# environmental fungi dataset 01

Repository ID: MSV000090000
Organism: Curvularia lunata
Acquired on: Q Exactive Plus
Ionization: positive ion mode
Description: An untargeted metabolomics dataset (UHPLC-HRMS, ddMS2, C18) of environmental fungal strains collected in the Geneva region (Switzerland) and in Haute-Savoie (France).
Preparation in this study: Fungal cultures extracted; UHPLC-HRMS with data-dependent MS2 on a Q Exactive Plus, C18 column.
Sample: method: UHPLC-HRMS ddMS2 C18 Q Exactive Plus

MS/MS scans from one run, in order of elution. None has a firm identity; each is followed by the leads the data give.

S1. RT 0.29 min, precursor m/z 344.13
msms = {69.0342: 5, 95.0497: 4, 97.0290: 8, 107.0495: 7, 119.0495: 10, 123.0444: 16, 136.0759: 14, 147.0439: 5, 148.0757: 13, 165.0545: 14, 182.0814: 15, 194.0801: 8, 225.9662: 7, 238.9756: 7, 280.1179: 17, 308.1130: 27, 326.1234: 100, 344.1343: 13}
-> By mass alone: 148.0757 C9H10NO+, 136.0759 C8H10NO+, 123.0444 C7H7O2+, 107.0495 C7H7O+, 97.0290 C5H5O2+.

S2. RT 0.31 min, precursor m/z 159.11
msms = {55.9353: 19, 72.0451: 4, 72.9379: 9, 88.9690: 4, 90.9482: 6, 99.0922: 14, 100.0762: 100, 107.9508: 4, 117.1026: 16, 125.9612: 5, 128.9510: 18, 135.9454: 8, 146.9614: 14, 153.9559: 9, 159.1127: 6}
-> By mass alone: 117.1026 C5H13N2O+.

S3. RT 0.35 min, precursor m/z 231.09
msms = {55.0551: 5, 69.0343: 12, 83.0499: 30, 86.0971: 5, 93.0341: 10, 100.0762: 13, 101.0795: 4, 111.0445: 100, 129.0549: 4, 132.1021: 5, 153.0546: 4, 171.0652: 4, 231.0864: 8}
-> By mass alone: 111.0445 C6H7O2+, 100.0762 C5H10NO+, 93.0341 C6H5O+.

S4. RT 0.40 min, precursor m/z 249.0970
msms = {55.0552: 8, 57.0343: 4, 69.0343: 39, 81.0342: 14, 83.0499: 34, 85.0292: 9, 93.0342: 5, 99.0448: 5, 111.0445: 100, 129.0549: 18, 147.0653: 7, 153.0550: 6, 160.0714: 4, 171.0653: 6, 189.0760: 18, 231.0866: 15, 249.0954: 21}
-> By mass alone: 171.0653 C8H11O4+, 147.0653 C6H11O4+, 129.0549 C6H9O3+, 111.0445 C6H7O2+.

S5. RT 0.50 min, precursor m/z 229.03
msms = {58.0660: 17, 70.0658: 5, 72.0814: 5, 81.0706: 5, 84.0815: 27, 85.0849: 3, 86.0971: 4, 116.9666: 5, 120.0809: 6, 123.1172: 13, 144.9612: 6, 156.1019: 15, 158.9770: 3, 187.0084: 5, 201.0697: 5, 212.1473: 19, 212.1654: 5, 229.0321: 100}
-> No confident match or formula.

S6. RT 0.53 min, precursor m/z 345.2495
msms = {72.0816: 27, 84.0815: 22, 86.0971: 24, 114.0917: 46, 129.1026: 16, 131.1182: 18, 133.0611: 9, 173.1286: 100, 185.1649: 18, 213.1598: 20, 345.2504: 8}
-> The ion at 173.1286 would be the monomer if this is a proton-bound dimer. By mass alone: 173.1286 C8H17N2O2+, 131.1182 C6H15N2O+, 129.1026 C6H13N2O+, 114.0917 C6H12NO+.

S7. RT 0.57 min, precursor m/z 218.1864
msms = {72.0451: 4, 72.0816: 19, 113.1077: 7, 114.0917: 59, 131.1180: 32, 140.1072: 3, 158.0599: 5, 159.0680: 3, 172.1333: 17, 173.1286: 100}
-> By mass alone: 173.1286 C8H17N2O2+, 172.1333 C9H18NO2+, 131.1180 C6H15N2O+, 114.0917 C6H12NO+, 113.1077 C6H13N2+.

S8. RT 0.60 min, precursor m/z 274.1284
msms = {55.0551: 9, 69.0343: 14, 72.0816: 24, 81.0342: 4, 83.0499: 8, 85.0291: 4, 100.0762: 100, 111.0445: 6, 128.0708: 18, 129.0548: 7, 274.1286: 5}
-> By mass alone: 129.0548 C6H9O3+, 128.0708 C6H10NO2+, 111.0445 C6H7O2+, 100.0762 C5H10NO+.

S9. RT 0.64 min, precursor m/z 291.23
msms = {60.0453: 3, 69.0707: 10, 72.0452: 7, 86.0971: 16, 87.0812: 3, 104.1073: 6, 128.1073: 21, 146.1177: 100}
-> The ion at 146.1177 would be the monomer if this is a proton-bound dimer. By mass alone: 128.1073 C7H14NO+, 104.1073 C5H14NO+, 86.0971 C5H12N+. Commonly read as 86.0971 (leucine or isoleucine immonium), though other structures fit.

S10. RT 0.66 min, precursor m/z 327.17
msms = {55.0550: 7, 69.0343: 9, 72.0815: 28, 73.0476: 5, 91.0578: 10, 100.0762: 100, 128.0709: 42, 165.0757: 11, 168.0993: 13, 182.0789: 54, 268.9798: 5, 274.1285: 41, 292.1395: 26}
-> By mass alone: 128.0709 C6H10NO2+, 100.0762 C5H10NO+.

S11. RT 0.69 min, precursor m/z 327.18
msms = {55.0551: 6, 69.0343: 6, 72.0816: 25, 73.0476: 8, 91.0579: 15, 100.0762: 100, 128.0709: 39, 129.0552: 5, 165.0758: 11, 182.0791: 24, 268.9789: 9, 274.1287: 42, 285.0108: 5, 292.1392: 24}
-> By mass alone: 165.0758 C6H13O5+, 128.0709 C6H10NO2+, 100.0762 C5H10NO+.

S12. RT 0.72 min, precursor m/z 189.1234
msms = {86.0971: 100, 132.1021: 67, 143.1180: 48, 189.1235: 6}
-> By mass alone: 143.1180 C7H15N2O+, 132.1021 C6H14NO2+.

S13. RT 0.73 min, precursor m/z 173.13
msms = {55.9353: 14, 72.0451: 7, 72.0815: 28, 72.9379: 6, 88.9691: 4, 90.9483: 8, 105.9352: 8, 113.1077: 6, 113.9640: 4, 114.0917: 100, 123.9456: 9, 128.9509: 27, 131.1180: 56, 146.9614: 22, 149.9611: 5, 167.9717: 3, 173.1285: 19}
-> By mass alone: 131.1180 C6H15N2O+, 114.0917 C6H12NO+, 113.1077 C6H13N2+.

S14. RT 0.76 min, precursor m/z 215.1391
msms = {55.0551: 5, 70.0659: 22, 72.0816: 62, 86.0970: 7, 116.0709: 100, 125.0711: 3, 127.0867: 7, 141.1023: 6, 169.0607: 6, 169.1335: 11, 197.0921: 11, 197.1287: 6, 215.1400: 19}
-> By mass alone: 169.1335 C9H17N2O+, 141.1023 C7H13N2O+, 127.0867 C6H11N2O+, 116.0709 C5H10NO2+, 86.0970 C5H12N+.

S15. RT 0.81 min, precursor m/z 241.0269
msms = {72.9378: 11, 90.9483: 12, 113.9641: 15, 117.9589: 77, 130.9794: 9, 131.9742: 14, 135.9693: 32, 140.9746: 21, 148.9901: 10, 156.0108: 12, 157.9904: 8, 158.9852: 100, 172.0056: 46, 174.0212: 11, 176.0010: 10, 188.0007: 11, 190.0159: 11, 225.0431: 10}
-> Reads as inorganic or metal-containing ion.

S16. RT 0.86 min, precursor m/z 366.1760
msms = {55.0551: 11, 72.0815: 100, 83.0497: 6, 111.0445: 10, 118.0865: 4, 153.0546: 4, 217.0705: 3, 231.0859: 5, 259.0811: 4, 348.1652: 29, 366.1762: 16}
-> By mass alone: 111.0445 C6H7O2+, 83.0497 C5H7O+.

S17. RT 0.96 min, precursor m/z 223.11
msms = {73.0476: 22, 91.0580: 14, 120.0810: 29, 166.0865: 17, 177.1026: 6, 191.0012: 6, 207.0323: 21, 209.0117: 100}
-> No confident match or formula.

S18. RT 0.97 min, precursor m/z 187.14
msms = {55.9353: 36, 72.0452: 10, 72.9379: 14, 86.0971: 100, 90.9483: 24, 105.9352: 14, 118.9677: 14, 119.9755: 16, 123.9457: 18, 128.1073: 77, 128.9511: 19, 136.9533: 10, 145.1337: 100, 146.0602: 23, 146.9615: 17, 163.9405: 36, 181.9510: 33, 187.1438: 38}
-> No annotation.

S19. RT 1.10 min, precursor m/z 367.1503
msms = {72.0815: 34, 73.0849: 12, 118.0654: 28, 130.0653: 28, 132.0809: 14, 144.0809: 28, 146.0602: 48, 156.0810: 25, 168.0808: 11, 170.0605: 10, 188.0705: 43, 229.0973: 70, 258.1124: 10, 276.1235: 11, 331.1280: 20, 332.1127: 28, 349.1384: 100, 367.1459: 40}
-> By mass alone: 156.0810 C11H10N+, 144.0809 C10H10N+, 132.0809 C9H10N+, 130.0653 C9H8N+, 118.0654 C8H8N+. Commonly read as 130.0653 (indole methylene), though other structures fit.

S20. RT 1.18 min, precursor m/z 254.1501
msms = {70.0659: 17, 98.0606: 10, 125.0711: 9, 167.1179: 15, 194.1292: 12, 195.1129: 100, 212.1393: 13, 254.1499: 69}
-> By mass alone: 167.1179 C9H15N2O+, 125.0711 C6H9N2O+, 98.0606 C5H8NO+.

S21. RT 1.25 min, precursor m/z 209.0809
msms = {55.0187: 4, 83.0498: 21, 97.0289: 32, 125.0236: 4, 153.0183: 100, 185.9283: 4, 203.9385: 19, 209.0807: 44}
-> By mass alone: 97.0289 C5H5O2+.

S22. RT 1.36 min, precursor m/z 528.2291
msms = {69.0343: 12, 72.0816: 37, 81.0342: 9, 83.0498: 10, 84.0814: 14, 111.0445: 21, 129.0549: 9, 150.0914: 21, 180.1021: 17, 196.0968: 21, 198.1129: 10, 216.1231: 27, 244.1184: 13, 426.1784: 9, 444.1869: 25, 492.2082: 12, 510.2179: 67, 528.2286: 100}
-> By mass alone: 150.0914 C9H12NO+, 129.0549 C6H9O3+, 111.0445 C6H7O2+, 84.0814 C5H10N+. Commonly read as 84.0814 (lysine or pipecolate immonium), though other structures fit.

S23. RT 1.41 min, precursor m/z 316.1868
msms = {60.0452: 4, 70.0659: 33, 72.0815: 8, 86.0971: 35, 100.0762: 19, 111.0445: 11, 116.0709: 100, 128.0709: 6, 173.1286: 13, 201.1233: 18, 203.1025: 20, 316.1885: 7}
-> By mass alone: 173.1286 C8H17N2O2+, 128.0709 C6H10NO2+, 116.0709 C5H10NO2+, 111.0445 C6H7O2+, 100.0762 C5H10NO+.

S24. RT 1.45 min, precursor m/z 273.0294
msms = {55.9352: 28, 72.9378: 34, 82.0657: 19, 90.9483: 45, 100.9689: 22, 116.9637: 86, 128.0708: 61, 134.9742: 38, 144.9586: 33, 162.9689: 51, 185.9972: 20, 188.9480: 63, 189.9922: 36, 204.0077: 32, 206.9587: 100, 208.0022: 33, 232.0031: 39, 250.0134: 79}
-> Reads as inorganic or metal-containing ion.

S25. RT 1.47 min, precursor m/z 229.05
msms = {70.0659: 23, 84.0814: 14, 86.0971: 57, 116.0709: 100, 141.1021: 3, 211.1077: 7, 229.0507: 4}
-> No annotation.
